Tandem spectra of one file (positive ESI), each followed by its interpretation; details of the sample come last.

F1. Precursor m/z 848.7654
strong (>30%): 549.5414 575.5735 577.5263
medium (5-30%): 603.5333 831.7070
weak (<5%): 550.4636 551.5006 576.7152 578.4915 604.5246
Best ion formula, uncertain: C53H102NO6+. A better scan would help confirm this. Retention 1643 s.

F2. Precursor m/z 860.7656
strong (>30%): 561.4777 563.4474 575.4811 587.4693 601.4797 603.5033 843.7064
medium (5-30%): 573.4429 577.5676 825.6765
Best ion formula, uncertain: C54H102NO6+. Much of the strong signal is not assigned to this ion. Retention 1641 s.

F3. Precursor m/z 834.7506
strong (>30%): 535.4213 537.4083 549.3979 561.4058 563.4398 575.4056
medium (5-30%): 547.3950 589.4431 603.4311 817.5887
Ion formula C52H100NO6+; adduct and structure open. A better scan would help confirm this. Much of the strong signal is not assigned to this ion. Retention 1633 s.

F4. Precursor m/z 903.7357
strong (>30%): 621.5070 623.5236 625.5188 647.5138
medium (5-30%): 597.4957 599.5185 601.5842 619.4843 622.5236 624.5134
Likely formula C57H100O6 ([M+Na]+, ion C57H100NaO6+). Class: Glycerolipids. A better scan would help confirm this. Retention 1635 s.
Fragment ions: 623.5236 C38H71O6+ | 625.5188 C41H69O4+

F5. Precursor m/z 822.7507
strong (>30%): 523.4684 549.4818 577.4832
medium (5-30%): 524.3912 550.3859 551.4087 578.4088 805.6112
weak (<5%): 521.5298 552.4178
Ion formula C51H100NO6+; adduct and structure open. Much of the strong signal is not assigned to this ion. Retention 1643 s.

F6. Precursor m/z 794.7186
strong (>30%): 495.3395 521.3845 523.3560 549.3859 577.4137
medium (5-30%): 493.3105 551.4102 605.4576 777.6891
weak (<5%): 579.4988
Best ion formula, uncertain: C49H96NO6+. Much of the strong signal is not assigned to this ion. Retention 1623 s.

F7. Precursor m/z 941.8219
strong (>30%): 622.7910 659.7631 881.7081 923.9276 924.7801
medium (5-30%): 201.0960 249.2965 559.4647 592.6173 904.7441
Best ion formula, uncertain: C59H109N2O6+. Another ion of the same compound would help confirm this. Retention 1649 s.

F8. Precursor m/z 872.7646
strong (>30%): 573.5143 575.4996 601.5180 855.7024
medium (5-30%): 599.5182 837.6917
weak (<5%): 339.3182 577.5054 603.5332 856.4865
Ion formula C55H102NO6+; adduct and structure open. Retention 1620 s.

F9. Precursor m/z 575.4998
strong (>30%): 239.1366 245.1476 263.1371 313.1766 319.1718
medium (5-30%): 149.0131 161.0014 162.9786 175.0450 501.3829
Ion formula C37H67O4+; adduct and structure open. A better scan would help confirm this. Much of the strong signal is not assigned to this ion. Retention 1626 s.

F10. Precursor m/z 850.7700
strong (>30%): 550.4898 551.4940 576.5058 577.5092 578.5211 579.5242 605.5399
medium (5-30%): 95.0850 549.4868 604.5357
Best ion formula, uncertain: C53H102NO6+. What was isolated is the M+2 isotope of that ion. Retention 1644 s.

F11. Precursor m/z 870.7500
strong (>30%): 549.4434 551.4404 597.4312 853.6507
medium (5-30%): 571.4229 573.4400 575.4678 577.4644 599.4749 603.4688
Best ion formula, uncertain: C55H100NO6+. Much of the strong signal is not assigned to this ion. Retention 1618 s.

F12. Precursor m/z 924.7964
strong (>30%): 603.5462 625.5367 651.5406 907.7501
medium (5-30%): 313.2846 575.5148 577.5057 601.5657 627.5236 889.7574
Best ion formula, uncertain: C59H106NO6+. Class: Glycerolipids. Retention 1639 s.
Fragment ions: 575.5148 C41H67O+ | 577.5057 C36H67NO4+• | 603.5462 C43H71O+ | 625.5367 C38H73O6+ | 651.5406 C39H73NO6+•

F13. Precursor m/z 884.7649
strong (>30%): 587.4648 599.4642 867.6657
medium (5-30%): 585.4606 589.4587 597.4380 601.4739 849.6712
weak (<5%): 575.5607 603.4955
Best ion formula, uncertain: C56H102NO6+. Much of the strong signal is not assigned to this ion. Retention 1612 s.

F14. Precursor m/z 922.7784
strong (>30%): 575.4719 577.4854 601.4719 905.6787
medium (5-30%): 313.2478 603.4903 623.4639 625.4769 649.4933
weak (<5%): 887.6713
Ion formula C59H104NO6+; adduct and structure open. A better scan would help confirm this. Retention 1627 s.

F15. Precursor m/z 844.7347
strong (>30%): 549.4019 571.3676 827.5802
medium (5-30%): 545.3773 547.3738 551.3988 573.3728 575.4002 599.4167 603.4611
Best ion formula, uncertain: C53H98NO6+. Much of the strong signal is not assigned to this ion. Retention 1607 s.

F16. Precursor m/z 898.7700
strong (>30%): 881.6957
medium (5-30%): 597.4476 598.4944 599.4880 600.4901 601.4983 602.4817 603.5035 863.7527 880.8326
Best ion formula, uncertain: C57H102NO6+. What was isolated is the M+2 isotope of that ion. Retention 1605 s.

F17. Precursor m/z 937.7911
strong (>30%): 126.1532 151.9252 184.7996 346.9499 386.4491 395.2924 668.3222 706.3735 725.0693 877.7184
Best ion formula, uncertain: C59H105N2O6+. Another ion of the same compound would help confirm this. Retention 1612 s.

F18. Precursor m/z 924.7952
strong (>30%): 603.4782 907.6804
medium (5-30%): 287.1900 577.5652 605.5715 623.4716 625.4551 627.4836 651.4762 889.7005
Ion formula C59H106NO6+; adduct and structure open. A better scan would help confirm this. Much of the strong signal is not assigned to this ion. Retention 1647 s.

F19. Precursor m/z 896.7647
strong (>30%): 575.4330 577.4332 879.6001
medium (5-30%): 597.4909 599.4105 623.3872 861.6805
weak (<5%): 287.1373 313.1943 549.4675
Best ion formula, uncertain: C57H102NO6+. Retention 1620 s.

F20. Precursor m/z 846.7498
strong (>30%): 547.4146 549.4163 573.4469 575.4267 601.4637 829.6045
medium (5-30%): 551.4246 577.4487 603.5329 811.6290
Best ion formula, uncertain: C53H100NO6+. Much of the strong signal is not assigned to this ion. Retention 1626 s.

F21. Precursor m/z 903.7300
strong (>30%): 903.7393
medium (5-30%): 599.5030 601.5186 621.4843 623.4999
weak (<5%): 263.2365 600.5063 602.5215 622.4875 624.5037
Best ion formula, uncertain: C57H98NaO6+. Retention 1625 s.

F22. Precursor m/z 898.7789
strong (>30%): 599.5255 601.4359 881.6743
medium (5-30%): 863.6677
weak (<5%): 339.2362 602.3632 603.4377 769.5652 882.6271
Ion formula C57H104NO6+; adduct and structure open. A better scan would help confirm this. Retention 1622 s.

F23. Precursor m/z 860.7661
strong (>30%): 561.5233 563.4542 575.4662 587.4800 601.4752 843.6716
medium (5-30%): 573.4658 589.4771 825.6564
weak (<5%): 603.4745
Best ion formula, uncertain: C54H102NO6+. A better scan would help confirm this. Retention 1633 s.

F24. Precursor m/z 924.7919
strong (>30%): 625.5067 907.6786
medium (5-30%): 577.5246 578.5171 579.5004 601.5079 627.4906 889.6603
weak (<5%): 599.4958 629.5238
Ion formula C59H104NO6+; adduct and structure open. What was isolated is the M+2 isotope of that ion. Retention 1631 s.

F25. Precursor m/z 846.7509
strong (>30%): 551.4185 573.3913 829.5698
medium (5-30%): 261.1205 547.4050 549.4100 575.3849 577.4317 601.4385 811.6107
Best ion formula, uncertain: C53H100NO6+. Much of the strong signal is not assigned to this ion. Retention 1634 s.

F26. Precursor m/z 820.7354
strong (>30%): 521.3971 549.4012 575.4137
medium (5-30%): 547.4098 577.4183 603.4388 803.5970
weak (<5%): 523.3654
Ion formula C51H98NO6+; adduct and structure open. A better scan would help confirm this. Much of the strong signal is not assigned to this ion. Retention 1614 s.

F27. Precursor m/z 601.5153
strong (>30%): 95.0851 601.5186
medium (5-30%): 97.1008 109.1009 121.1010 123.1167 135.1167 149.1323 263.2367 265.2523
Best ion formula, uncertain: C39H69O4+. Retention 1648 s.
Fragment ions: 95.0851 C7H11+ | 97.1008 C7H13+ | 109.1009 C8H13+ | 121.1010 C9H13+ | 123.1167 C9H15+ | 135.1167 C10H15+ | 149.1323 C11H17+ | 263.2367 C18H31O+ | 265.2523 C18H33O+ | 601.5186 C39H69O4+ precursor

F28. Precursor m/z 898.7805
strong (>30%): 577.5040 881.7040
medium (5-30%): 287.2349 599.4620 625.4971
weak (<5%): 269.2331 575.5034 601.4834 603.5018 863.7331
Best ion formula, uncertain: C57H104NO6+. Retention 1641 s.
Fragment ions: 575.5034 C37H67O4+ | 577.5040 C36H67NO4+• | 601.4834 C38H65O5+

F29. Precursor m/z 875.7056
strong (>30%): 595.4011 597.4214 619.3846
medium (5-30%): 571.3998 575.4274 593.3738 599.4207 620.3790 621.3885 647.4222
Ion formula C55H96NaO6+; adduct and structure open. A better scan would help confirm this. Retention 1610 s.

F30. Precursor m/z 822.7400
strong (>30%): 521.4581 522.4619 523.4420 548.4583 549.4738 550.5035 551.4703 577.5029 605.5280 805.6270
Best ion formula, uncertain: C51H98NO6+. What was isolated is the M+2 isotope of that ion. Retention 1616 s.

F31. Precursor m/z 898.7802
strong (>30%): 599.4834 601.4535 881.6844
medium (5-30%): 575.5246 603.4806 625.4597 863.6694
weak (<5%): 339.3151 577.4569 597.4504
Best ion formula, uncertain: C57H104NO6+. A better scan would help confirm this. Much of the strong signal is not assigned to this ion. Retention 1632 s.

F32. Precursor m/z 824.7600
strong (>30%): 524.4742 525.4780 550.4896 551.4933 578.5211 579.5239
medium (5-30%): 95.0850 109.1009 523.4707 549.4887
Small ions: 109.1009 C8H13+, 95.0850 C7H11+. Retention 1645 s.

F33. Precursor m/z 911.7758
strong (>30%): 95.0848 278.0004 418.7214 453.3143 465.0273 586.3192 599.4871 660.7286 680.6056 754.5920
Best ion formula, uncertain: C57H103N2O6+. Another ion of the same compound would help confirm this. Retention 1610 s.

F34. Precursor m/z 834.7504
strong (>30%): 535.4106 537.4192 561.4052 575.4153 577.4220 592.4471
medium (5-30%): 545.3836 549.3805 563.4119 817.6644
Best ion formula, uncertain: C52H100NO6+. Much of the strong signal is not assigned to this ion. Retention 1642 s.

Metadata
Source: Homo sapiens
Acquired on: LTQ Velos ETD
Method: LC-MS/MS lipidomics positive mode
Material: blood plasma
Clinical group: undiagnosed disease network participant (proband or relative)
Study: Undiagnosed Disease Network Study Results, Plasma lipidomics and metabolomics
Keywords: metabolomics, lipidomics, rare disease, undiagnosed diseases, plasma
